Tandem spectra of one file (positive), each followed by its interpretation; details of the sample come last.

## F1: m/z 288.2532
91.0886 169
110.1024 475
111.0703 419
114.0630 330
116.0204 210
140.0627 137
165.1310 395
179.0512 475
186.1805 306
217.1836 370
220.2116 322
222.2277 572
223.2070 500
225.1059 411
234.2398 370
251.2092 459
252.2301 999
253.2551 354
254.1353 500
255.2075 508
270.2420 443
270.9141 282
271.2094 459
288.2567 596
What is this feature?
Losses from the precursor: H2O to 270.2420, 2 H2O to 252.2301. Eluted at 4.4 min.

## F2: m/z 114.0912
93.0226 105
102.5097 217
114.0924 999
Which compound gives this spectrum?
Ion formula C6H12NO+; adduct and structure open. A better scan would help confirm this. Eluted at 4.4 min.

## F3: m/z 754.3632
119.0916 60
120.9646 52
133.0990 50
137.1046 54
169.2149 54
171.1161 120 C13H15+
175.1464 68 C13H19+
189.1268 46 C13H17O+
200.8451 50
213.1612 83
225.1605 49
227.1774 71 C17H23+
229.8639 58
253.1928 352 C19H25+
254.1965 94
271.2046 999 C19H27O+
271.2522 64
272.2064 191
284.2671 53
288.0671 61
288.2317 993 C19H30NO+
289.2377 198
290.9387 47
307.2472 56
321.0649 52
324.0675 66
337.2026 48
351.1460 56
351.1720 60 C26H23O+
353.1567 56
360.2827 48
386.1938 53
468.2522 47
563.3965 68
745.6039 60
750.4427 49
What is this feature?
Ion C38H60NO10S2+, likely [2M+NH4]+ of C19H28O5S; structure open. Likely class: Steroids and steroid derivatives. This ion alone may not settle the call. Eluted at 4.1 min.

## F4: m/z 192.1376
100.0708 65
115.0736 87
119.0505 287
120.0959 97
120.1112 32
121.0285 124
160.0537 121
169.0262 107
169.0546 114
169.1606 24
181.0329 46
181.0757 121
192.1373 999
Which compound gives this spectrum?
Tentative composition C12H18NO+. Eluted at 4.3 min.

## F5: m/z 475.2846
99.0810 296 C6H11O+
119.0830 222
123.1168 270 C9H15+
145.1019 270 C11H13+
147.1155 645 C11H15+
149.0264 211 C5H9O3S+
151.1086 275 C5H15N2O3+
159.1197 312 C9H19S+
162.0266 333
163.0277 285
163.1119 322 C11H15O+
168.0740 254
171.1132 227 C8H15N2O2+
201.0566 238 C9H13O3S+
232.9243 243
253.9547 270
275.1086 322
279.2360 338
280.2296 206
281.2455 211 C18H33O2+
283.1557 243
294.1793 238
297.2443 560
301.1674 291
301.2553 270 C18H37OS+
325.2103 206 C17H29N2O4+
340.1331 275
355.2034 238 C18H31N2O3S+
391.0856 402
408.8316 201
437.2025 285
457.2031 291
469.1909 280
473.2385 333
473.3119 238
475.2787 999 C23H43N2O6S+ precursor
Best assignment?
Ion C23H43N2O6S+, likely [M+H]+ of C23H42N2O6S; structure open. Likely class: Carboxylic acids and derivatives. A better scan would help confirm this. Eluted at 4.4 min.

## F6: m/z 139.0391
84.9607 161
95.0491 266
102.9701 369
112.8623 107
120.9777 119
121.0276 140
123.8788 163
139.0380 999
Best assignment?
Ion C7H7O3+, likely [M+H]+ of C7H6O3; structure open. Eluted at 4.3 min.

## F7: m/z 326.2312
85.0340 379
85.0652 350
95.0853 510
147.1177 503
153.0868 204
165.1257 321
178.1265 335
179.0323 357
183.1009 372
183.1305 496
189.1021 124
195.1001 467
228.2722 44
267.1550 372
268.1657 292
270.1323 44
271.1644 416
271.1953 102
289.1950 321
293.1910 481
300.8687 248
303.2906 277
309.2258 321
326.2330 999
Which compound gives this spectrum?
Tentative composition C18H32NO4+. A better scan would help confirm this. Eluted at 4.3 min.

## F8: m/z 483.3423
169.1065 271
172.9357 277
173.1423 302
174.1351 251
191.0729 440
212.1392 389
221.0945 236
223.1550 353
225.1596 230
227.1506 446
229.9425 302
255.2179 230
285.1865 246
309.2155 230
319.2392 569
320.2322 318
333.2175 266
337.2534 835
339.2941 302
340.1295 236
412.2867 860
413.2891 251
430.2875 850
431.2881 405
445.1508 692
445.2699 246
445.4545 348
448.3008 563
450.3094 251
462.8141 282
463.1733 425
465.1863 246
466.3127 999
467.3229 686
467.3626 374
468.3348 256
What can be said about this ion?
Tentatively glycocholic acid, CC(CCC(=O)NCC(=O)O)C1CCC2C3C(O)CC4CC(O)CCC4(C)C3CC(O)C12C or a related isomer (C26H43NO6, [M+NH4]+). Eluted at 4.4 min.

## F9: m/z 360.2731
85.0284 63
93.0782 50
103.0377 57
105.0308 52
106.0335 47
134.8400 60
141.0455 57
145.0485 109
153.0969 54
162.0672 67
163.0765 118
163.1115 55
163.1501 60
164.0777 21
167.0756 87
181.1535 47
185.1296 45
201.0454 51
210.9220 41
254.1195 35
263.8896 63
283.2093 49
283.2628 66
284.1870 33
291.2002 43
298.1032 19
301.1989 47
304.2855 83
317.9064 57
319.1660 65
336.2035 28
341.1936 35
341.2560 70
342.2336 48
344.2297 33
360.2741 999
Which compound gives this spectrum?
Tentative composition C19H38NO5+. A better scan would help confirm this. Eluted at 4.4 min.

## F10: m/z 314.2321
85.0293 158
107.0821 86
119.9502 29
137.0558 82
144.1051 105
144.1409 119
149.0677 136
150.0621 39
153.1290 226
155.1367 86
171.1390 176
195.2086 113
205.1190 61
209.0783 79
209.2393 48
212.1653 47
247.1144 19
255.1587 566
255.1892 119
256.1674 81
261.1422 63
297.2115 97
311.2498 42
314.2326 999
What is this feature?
Tentative composition C17H32NO4+. A better scan would help confirm this. Eluted at 4.2 min.

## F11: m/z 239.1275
88.9647 126
91.0563 108
105.0343 577 C7H5O+
106.0403 118
107.0614 85
119.0851 63 C9H11+
123.0395 58
135.1101 74
143.8855 100
163.0764 999 C10H11O2+
164.0773 305
181.0864 53 C10H13O3+
195.1251 87
205.1217 92
221.0825 71
What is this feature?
Ion C13H19O4+, likely [M+H]+ of C13H18O4; structure open. Likely class: Benzene and substituted derivatives. A better scan would help confirm this. Eluted at 4.2 min.
Chance of each structure for C13H18O4 [M+H]+: 1-(2-hydroxypropoxy)propan-2-yl benzoate, CC(O)COCC(C)OC(=O)c1ccccc1, p=0.30 | 3-(3-hydroxypropoxy)propyl benzoate, O=C(OCCCOCCCO)c1ccccc1, p=0.11 | 2-(2-hydroxypropoxy)propyl benzoate, CC(O)COC(C)COC(=O)c1ccccc1, p=0.05 | 1-(1-hydroxypropan-2-yloxy)propan-2-yl benzoate, CC(CO)OCC(C)OC(=O)c1ccccc1, p=0.05 | 2-(1-hydroxypropan-2-yloxy)propyl benzoate, CC(CO)OC(C)COC(=O)c1ccccc1, p=0.03 | something else, p=0.46

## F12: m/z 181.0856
95.0490 364 C6H7O+
105.0327 79 C7H5O+
121.0238 60
124.8543 70
136.1147 83
139.0392 999 C7H7O3+
140.0383 160
157.0475 68
159.9730 93
159.9774 83
162.0062 73
181.0839 78 C10H13O3+ precursor
Identity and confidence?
Tentatively Propylparaben, CCCOC(=O)c1ccc(O)cc1 (C10H12O3, [M+H]+). Likely class: Benzene and substituted derivatives. A better scan would help confirm this. Eluted at 4.3 min.
Chance of each structure for C10H12O3 [M+H]+: Propylparaben, CCCOC(=O)c1ccc(O)cc1, p=0.52 | Isopropylparaben, CC(C)OC(=O)c1ccc(O)cc1, p=0.30 | 4-Isopropoxybenzoic acid, CC(C)Oc1ccc(C(=O)O)cc1, p=0.03 | something else, p=0.15

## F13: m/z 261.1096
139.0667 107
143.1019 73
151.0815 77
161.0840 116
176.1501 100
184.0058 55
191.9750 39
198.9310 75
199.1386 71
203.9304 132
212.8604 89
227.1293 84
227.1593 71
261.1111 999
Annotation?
Tentative composition C13H18NaO4+. A better scan would help confirm this. Eluted at 4.3 min.

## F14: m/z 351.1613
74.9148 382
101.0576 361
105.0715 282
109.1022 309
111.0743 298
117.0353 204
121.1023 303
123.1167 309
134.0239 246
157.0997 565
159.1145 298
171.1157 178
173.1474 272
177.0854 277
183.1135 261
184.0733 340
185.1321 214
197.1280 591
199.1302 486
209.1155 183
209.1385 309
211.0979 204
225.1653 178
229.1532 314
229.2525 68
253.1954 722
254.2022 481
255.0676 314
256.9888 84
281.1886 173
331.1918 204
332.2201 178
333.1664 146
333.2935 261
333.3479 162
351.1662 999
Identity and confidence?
Low-mass fragments fit 123.1167 C9H15+, 121.1023 C9H13+, 109.1022 C8H13+. Eluted at 4.1 min.

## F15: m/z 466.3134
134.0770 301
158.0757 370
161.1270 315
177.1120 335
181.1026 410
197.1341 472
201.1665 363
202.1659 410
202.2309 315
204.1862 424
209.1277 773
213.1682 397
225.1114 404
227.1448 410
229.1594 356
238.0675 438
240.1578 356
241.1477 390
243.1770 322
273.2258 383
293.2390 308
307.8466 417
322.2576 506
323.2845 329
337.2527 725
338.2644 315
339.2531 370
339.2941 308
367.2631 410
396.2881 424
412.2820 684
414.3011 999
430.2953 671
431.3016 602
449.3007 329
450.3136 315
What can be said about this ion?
Ion formula C26H44NO6+; adduct and structure open. A better scan would help confirm this. Eluted at 4.4 min.

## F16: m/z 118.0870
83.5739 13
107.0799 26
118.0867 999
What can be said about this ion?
Tentative composition C5H12NO2+. A better scan would help confirm this. Eluted at 4.3 min.

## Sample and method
Species: Homo sapiens
MS platform: maXis
Clinical group: healthy
Material: skin swab, Armpit
Treatment: personal products resumed
Time: week 9
Method: C18 positive ESI, maXis Q-TOF
Study: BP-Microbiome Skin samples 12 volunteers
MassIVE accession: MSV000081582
